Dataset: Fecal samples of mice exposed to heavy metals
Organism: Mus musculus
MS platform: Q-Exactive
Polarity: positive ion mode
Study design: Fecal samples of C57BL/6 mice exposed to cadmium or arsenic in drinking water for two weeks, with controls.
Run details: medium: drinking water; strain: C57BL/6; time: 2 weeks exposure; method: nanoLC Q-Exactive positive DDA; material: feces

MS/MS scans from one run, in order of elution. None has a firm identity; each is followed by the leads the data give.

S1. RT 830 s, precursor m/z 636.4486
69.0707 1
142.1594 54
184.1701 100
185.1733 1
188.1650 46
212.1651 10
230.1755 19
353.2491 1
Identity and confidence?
Ranked ion formulas (unconfirmed): C36H62NO8+, score 0.84. Assuming C36H62NO8+: assigned ions: 230.1755 C12H24NO3+, 212.1651 C12H22NO2+, 188.1650 C10H22NO2+, 184.1701 C11H22NO+, 142.1594 C9H20N+.

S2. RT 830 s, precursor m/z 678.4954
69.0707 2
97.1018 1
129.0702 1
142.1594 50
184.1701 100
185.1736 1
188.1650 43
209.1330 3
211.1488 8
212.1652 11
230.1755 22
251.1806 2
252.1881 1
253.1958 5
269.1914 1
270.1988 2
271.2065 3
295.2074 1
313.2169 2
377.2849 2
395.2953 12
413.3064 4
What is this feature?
Ranked ion formulas (unconfirmed): C39H68NO8+, score 0.72. If right, neutral C39H67NO8, [M+H]+. Assuming C39H68NO8+: peaks explained: 413.3064 C27H41O3+, 253.1958 C19H25+, 230.1755 C12H24NO3+, 212.1652 C12H22NO2+, 211.1488 C16H19+, 188.1650 C10H22NO2+, 184.1701 C11H22NO+, 142.1594 C9H20N+.

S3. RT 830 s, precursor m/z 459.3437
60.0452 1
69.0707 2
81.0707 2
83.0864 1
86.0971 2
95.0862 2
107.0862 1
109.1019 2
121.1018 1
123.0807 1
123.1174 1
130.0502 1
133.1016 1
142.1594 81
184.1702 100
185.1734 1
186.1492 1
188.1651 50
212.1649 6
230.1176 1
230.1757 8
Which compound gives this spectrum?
Ion formula probably C24H47N2O6+. (p = 0.70).
Chance of each structure for C24H46N2O6 [M+H]+: CCCCCC1CC(C(=O)NC(C(C)C)C2OC(CCC)C(O)C(O)C2O)N(CCO)C1: 0.24 | none of these: 0.76
Peak formulas, by exact mass: 230.1757 C12H24NO3+ | 212.1649 C12H22NO2+ | 188.1651 C10H22NO2+ | 184.1702 C11H22NO+ | 142.1594 C9H20N+
